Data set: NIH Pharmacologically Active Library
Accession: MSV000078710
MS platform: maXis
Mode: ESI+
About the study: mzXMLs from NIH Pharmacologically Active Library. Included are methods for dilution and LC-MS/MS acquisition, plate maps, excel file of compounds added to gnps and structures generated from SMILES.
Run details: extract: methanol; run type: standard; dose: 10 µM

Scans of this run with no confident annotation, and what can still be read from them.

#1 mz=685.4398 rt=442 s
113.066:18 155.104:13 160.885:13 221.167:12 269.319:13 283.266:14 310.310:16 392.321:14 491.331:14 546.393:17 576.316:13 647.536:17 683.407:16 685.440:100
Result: Ion formula probably C42H63NaO4P+. Another ion of the same compound would help confirm this.

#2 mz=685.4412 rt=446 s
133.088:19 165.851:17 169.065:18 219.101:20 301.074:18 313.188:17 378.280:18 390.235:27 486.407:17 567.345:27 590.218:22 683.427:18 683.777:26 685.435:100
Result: Ion formula probably C42H63NaO4P+. Another ion of the same compound would help confirm this.

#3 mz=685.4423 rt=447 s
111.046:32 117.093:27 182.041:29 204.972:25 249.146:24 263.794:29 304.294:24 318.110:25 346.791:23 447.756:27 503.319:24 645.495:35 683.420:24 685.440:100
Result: Ion formula probably C42H63NaO4P+. Another ion of the same compound would help confirm this.

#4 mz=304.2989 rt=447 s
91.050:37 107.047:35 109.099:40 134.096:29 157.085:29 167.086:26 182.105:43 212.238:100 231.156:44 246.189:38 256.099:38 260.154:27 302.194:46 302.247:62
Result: [M]+ of C21H38N: Benzododecinium, CCCCCCCCCCCC[N+](C)(C)Cc1ccccc1, or an isomer much like it. Much of the strong signal is not assigned to this ion.

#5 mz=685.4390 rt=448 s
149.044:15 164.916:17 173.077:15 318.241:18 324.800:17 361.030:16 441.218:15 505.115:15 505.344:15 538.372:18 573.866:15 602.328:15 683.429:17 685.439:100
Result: Composition C42H63NaO4P+; not identified further. Another ion of the same compound would help confirm this. Much of the strong signal is not assigned to this ion.

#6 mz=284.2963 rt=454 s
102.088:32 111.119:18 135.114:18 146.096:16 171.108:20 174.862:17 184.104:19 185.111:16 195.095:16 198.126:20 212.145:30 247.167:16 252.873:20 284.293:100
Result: Ion formula probably C18H38NO+. A better scan would help confirm this. Much of the strong signal is not assigned to this ion.

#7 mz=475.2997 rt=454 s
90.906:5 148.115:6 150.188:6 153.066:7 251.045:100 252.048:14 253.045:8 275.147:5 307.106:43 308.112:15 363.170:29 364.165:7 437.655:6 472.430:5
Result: [M+H]+ of C28H43O4P; best candidate, uncertain: bis(2,4-ditert-butylphenyl) hydrogen phosphate, CC(C)(C)c1ccc(OP(=O)(O)Oc2ccc(C(C)(C)C)cc2C(C)(C)C)c(C(C)(C)C)c1. A better scan would help confirm this. (p = 0.62).
Structure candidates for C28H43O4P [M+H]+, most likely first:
- bis(2,4-ditert-butylphenyl) hydrogen phosphate, CC(C)(C)c1ccc(OP(=O)(O)Oc2ccc(C(C)(C)C)cc2C(C)(C)C)c(C(C)(C)C)c1: 0.62
- other: 0.38
Fragment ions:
- 363.170: C20H28O4P+
- 307.106: C16H20O4P+
- 251.045: C12H12O4P+
- 153.066: C5H14O3P+

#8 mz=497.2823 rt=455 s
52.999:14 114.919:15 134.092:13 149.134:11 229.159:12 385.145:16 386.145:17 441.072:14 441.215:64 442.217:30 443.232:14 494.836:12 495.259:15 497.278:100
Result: Ion formula probably C28H43NaO4P+. Another ion of the same compound would help confirm this.

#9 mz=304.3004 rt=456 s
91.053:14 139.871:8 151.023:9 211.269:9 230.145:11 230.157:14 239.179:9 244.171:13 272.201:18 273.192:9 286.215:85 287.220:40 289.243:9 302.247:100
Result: Ion formula probably C21H38N+. A better scan would help confirm this. Much of the strong signal is not assigned to this ion.

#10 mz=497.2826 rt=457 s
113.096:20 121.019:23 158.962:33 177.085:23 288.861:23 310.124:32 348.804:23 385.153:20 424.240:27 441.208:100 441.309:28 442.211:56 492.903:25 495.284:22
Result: Composition C28H43NaO4P+; not identified further. Another ion of the same compound would help confirm this.

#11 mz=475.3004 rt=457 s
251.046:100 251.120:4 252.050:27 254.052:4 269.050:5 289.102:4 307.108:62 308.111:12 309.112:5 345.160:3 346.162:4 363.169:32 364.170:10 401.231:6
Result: C28H44O4P+; most likely C28H43O4P as [M+H]+. No structure assigned. Likely class: Organic phosphoric acids and derivatives. (p = 0.85).
Structure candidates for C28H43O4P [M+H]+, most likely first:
- bis(2,4-ditert-butylphenyl) hydrogen phosphate, CC(C)(C)c1ccc(OP(=O)(O)Oc2ccc(C(C)(C)C)cc2C(C)(C)C)c(C(C)(C)C)c1: 0.30
- bis(2,6-ditert-butylphenyl) hydrogen phosphate, CC(C)(C)c1cccc(C(C)(C)C)c1OP(=O)(O)Oc1c(C(C)(C)C)cccc1C(C)(C)C: 0.07
- CC(C)(C)CC(C)(C)c1ccc(OP(=O)(O)Oc2ccc(C(C)(C)CC(C)(C)C)cc2)cc1: 0.04
- bis(3,5-ditert-butylphenyl) hydrogen phosphate, CC(C)(C)c1cc(OP(=O)(O)Oc2cc(C(C)(C)C)cc(C(C)(C)C)c2)cc(C(C)(C)C)c1: 0.03
- other: 0.56
Fragment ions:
- 363.169: C20H28O4P+
- 307.108: C16H20O4P+

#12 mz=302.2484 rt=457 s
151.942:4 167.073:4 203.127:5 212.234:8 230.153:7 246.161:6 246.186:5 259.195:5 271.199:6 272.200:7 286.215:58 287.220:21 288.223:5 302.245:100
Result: Ion formula probably C20H32NO+. (p = 0.58).
Fragment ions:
- 302.245: precursor
- 286.215: C19H28NO+ (loss of CH4)
- 272.200: C18H26NO+ (loss of C2H6)
- 246.186: C16H24NO+ (loss of C4H8)
- 230.153: C15H20NO+ (loss of C5H12)

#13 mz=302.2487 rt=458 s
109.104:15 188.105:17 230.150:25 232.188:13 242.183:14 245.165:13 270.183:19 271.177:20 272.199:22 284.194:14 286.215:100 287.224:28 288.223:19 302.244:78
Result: Ion formula probably C20H32NO+.

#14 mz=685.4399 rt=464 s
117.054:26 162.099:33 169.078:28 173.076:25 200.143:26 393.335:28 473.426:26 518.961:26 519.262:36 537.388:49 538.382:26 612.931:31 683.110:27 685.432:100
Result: Ion formula probably C42H63NaO4P+. Another ion of the same compound would help confirm this.

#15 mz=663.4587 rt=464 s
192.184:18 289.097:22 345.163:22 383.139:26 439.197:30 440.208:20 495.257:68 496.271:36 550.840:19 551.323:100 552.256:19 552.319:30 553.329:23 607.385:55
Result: C42H64O4P+; most likely C42H63O4P as [M+H]+. No structure assigned.

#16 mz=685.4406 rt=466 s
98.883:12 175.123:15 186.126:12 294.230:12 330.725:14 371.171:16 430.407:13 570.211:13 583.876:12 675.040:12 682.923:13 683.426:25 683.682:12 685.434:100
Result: Composition C42H63NaO4P+; not identified further. Another ion of the same compound would help confirm this.

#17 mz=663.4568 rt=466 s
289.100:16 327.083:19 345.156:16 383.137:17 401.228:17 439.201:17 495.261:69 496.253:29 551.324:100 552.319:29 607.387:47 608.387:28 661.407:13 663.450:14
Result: Tentatively Tris(2,4-di-tert-butylphenyl)phosphate, CC(C)(C)c1ccc(OP(=O)(Oc2ccc(C(C)(C)C)cc2C(C)(C)C)Oc2ccc(C(C)(C)C)cc2C(C)(C)C)c(C(C)(C)C)c1 or a related isomer (C42H63O4P, [M+H]+). (p = 0.58).
Structure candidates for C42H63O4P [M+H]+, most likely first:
- Tris(2,4-di-tert-butylphenyl)phosphate, CC(C)(C)c1ccc(OP(=O)(Oc2ccc(C(C)(C)C)cc2C(C)(C)C)Oc2ccc(C(C)(C)C)cc2C(C)(C)C)c(C(C)(C)C)c1: 0.43
- tris(2,5-ditert-butylphenyl) phosphate, CC(C)(C)c1ccc(C(C)(C)C)c(OP(=O)(Oc2cc(C(C)(C)C)ccc2C(C)(C)C)Oc2cc(C(C)(C)C)ccc2C(C)(C)C)c1: 0.04
- CC(C)(C)c1cc(OP(=O)(Oc2ccc(C(C)(C)C)cc2C(C)(C)C)Oc2ccc(C(C)(C)C)cc2C(C)(C)C)cc(C(C)(C)C)c1: 0.03
- tris(2,6-ditert-butylphenyl) phosphate, CC(C)(C)c1cccc(C(C)(C)C)c1OP(=O)(Oc1c(C(C)(C)C)cccc1C(C)(C)C)Oc1c(C(C)(C)C)cccc1C(C)(C)C: 0.03
- other: 0.47
Fragment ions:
- 663.450: precursor
- 607.387: C38H56O4P+ (loss of C4H8)
- 551.324: C34H48O4P+
- 495.261: C30H40O4P+
- 439.201: C26H32O4P+
- 383.137: C22H24O4P+
- 345.156: C20H26O3P+

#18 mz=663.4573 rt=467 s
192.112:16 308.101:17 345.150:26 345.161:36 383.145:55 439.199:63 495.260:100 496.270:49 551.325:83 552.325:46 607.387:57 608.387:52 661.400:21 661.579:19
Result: [M+H]+ of C42H63O4P; best candidate, uncertain: Tris(2,4-di-tert-butylphenyl)phosphate, CC(C)(C)c1ccc(OP(=O)(Oc2ccc(C(C)(C)C)cc2C(C)(C)C)Oc2ccc(C(C)(C)C)cc2C(C)(C)C)c(C(C)(C)C)c1.

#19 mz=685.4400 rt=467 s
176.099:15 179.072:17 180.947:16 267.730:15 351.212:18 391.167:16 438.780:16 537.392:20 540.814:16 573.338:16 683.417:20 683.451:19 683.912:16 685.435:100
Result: Ion formula probably C42H63NaO4P+. Another ion of the same compound would help confirm this.

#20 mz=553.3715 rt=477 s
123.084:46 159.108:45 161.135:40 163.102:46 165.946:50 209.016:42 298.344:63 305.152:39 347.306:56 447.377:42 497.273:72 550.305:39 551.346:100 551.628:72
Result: Ion formula probably C30H58KO4S+. Another ion of the same compound would help confirm this. Much of the strong signal is not assigned to this ion.

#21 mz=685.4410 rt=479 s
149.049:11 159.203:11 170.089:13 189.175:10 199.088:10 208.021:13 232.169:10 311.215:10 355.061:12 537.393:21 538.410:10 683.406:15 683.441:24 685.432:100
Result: Ion formula probably C42H63NaO4P+. Another ion of the same compound would help confirm this.

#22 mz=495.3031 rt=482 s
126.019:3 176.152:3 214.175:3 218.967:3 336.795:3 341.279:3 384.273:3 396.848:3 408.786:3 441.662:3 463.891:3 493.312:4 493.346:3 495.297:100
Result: Composition C29H45NaO3P+; not identified further. Another ion of the same compound would help confirm this.

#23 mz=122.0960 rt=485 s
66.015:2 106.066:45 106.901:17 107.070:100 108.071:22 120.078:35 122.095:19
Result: Composition C8H12N+; not identified further. A better scan would help confirm this. Much of the strong signal is not assigned to this ion.

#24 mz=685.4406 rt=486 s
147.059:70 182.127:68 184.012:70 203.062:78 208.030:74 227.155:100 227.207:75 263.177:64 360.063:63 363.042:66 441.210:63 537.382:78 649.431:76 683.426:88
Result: Ion formula probably C42H63NaO4P+. Another ion of the same compound would help confirm this.

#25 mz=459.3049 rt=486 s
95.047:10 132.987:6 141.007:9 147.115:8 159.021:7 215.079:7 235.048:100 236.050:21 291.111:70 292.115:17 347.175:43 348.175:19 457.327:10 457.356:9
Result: C28H44O3P+; most likely C28H43O3P as [M+H]+. No structure assigned. Likely class: Benzene and substituted derivatives. A better scan would help confirm this. (p = 0.79).
Structure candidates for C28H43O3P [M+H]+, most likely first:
- bis(2,4-ditert-butylphenyl) hydrogen phosphite, CC(C)(C)c1ccc(OP(O)Oc2ccc(C(C)(C)C)cc2C(C)(C)C)c(C(C)(C)C)c1: 0.40
- bis(3,5-ditert-butylphenyl) hydrogen phosphite, CC(C)(C)c1cc(OP(O)Oc2cc(C(C)(C)C)cc(C(C)(C)C)c2)cc(C(C)(C)C)c1: 0.03
- bis(3,4-ditert-butylphenyl) hydrogen phosphite, CC(C)(C)c1ccc(OP(O)Oc2ccc(C(C)(C)C)c(C(C)(C)C)c2)cc1C(C)(C)C: 0.03
- other: 0.54
Fragment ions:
- 347.175: C20H28O3P+
- 291.111: C16H20O3P+
- 235.048: C12H12O3P+
- 147.115: C11H15+

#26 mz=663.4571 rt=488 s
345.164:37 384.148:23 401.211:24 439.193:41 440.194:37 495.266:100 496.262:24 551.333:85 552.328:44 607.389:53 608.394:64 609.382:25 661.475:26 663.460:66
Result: [M+H]+ of C42H63O4P; best candidate, uncertain: Tris(2,4-di-tert-butylphenyl)phosphate, CC(C)(C)c1ccc(OP(=O)(Oc2ccc(C(C)(C)C)cc2C(C)(C)C)Oc2ccc(C(C)(C)C)cc2C(C)(C)C)c(C(C)(C)C)c1.

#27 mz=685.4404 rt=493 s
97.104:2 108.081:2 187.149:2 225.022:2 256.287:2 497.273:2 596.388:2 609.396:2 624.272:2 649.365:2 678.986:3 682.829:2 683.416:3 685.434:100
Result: Composition C42H63NaO4P+; not identified further. Another ion of the same compound would help confirm this.

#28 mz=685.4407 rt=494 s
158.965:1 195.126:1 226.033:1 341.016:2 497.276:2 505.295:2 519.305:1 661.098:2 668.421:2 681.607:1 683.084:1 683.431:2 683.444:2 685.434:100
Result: Ion formula probably C42H63NaO4P+. Another ion of the same compound would help confirm this.

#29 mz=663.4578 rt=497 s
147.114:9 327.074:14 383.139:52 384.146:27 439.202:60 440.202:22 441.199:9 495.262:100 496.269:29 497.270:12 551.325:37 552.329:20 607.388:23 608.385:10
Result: [M+H]+ of C42H63O4P, probably Tris(2,4-di-tert-butylphenyl)phosphate, CC(C)(C)c1ccc(OP(=O)(Oc2ccc(C(C)(C)C)cc2C(C)(C)C)Oc2ccc(C(C)(C)C)cc2C(C)(C)C)c(C(C)(C)C)c1. Likely class: Organic phosphoric acids and derivatives. (p = 0.80).
Structure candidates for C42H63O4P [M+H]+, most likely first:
- Tris(2,4-di-tert-butylphenyl)phosphate, CC(C)(C)c1ccc(OP(=O)(Oc2ccc(C(C)(C)C)cc2C(C)(C)C)Oc2ccc(C(C)(C)C)cc2C(C)(C)C)c(C(C)(C)C)c1: 0.80
- other: 0.20
Fragment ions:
- 607.388: C38H56O4P+ (loss of C4H8)
- 551.325: C34H48O4P+
- 495.262: C30H40O4P+
- 439.202: C26H32O4P+
- 383.139: C22H24O4P+
- 327.074: C18H16O4P+
